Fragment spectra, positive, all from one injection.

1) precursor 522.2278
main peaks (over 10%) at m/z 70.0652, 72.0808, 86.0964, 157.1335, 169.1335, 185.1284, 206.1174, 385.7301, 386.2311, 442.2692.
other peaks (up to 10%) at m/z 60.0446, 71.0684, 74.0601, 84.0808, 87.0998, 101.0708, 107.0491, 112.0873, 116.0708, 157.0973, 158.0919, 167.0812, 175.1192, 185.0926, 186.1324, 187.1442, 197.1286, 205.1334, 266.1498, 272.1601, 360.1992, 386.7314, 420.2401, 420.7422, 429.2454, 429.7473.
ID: Ranked ion formulas (unconfirmed): C25H36N3O7S+ (score 0.16, explains 86%). Precursor loses SO3 to 442.2692. Low-mass fragments fit 169.1335 C9H17N2O+, 157.1335 C8H17N2O+, 157.0973 C7H13N2O2+, 107.0491 C7H7O+, 86.0964 C5H12N+, 84.0808 C5H10N+, 72.0808 C4H10N+, 70.0652 C4H8N+. Commonly read as 86.0964 (leucine or isoleucine immonium), 70.0652 (proline immonium), though other structures fit. Elutes at 228 s.

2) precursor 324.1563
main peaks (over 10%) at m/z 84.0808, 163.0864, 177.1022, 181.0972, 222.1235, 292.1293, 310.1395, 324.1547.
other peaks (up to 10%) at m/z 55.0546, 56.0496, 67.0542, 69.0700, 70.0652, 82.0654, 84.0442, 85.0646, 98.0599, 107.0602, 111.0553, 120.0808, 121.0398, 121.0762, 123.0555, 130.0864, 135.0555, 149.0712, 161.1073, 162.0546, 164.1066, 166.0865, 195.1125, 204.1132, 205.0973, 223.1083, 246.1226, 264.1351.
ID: Fragments: 310.1395 C14H20N3O5+, 292.1293 C14H18N3O4+, 177.1022 C10H13N2O+, 84.0808 C5H10N+. Ion formula probably C15H22N3O5+. Elutes at 227 s.

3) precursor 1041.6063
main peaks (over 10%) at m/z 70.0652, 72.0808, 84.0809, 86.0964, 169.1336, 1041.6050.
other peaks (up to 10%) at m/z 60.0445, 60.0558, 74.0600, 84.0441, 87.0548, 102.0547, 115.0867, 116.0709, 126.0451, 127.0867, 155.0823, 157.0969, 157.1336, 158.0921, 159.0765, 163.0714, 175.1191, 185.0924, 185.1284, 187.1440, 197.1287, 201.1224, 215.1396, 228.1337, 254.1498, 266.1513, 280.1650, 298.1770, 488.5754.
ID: Ion formula probably C45H81N14O14+. Elutes at 229 s.

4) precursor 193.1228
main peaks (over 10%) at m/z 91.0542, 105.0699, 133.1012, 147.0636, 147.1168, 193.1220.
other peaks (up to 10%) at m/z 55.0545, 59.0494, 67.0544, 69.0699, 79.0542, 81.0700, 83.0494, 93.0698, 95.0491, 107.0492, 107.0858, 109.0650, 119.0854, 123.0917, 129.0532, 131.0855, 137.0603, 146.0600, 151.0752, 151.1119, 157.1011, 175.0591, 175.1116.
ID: [M+H-H2O]+ of C12H18O3, probably Jasmonic acid, CCC=CCC1C(=O)CCC1CC(=O)O. Elutes at 228 s.
Possible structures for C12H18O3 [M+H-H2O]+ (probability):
  Jasmonic acid, CCC=CCC1C(=O)CCC1CC(=O)O 0.74
  none of these 0.26

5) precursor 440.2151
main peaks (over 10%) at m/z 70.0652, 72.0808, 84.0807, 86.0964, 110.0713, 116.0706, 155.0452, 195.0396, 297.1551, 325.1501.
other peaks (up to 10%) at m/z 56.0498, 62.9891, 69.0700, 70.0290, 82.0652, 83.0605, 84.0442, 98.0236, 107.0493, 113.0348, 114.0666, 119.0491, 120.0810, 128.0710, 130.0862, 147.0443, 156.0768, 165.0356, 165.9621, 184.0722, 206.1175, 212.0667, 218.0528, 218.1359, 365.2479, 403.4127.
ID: Ion formula probably C19H30N5O7+. Elutes at 227 s.

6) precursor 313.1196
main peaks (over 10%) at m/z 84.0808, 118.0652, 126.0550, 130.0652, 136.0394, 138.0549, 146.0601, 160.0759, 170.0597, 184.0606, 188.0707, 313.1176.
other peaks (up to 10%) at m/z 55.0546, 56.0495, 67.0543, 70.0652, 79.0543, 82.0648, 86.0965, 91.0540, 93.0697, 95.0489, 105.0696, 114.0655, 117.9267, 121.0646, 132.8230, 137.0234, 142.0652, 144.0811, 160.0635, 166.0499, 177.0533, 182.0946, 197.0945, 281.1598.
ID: [M+H]+ of C17H16N2O4; best candidate, uncertain: Calipyridone C, Cc1cc(O)cc(=O)n1C(Cc1c[nH]c2ccccc12)C(=O)O. Elutes at 231 s.
Possible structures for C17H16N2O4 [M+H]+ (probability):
  Calipyridone C, Cc1cc(O)cc(=O)n1C(Cc1c[nH]c2ccccc12)C(=O)O 0.52
  none of these 0.48

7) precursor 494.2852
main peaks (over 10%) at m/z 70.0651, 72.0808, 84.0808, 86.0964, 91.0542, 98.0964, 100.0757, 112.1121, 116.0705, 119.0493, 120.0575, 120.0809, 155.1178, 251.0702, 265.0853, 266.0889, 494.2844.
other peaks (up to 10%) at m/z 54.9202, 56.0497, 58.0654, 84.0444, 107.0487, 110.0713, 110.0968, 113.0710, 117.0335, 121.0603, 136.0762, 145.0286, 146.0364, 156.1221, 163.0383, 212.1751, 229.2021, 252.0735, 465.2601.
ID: Low-mass fragments fit 155.1178 C8H15N2O+, 112.1121 C7H14N+, 100.0757 C5H10NO+, 98.0964 C6H12N+, 91.0542 C7H7+, 86.0964 C5H12N+, 84.0808 C5H10N+, 70.0651 C4H8N+. Commonly read as 91.0542 (benzyl or tropylium), 86.0964 (leucine or isoleucine immonium), 84.0808 (lysine or pipecolate immonium), though other structures fit. Elutes at 228 s.

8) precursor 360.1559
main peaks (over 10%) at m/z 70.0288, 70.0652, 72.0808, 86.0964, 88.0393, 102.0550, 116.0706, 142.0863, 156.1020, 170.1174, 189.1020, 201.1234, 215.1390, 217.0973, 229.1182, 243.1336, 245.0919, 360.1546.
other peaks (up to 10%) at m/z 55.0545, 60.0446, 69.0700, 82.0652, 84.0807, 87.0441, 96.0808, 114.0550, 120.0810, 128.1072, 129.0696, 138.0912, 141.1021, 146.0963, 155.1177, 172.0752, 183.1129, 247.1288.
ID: Ion formula probably C18H22N3O5+. This ion alone may not settle the call. Elutes at 229 s.

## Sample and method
Sample origin: Mus musculus
MS platform: Q Exactive
Study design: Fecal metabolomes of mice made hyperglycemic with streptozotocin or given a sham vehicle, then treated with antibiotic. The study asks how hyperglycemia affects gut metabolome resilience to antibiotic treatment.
Strain: C57BL/6J
Material: feces
Method: Q Exactive
Dataset: Hyperglycemic Gut Antibiotic Resilience
Repository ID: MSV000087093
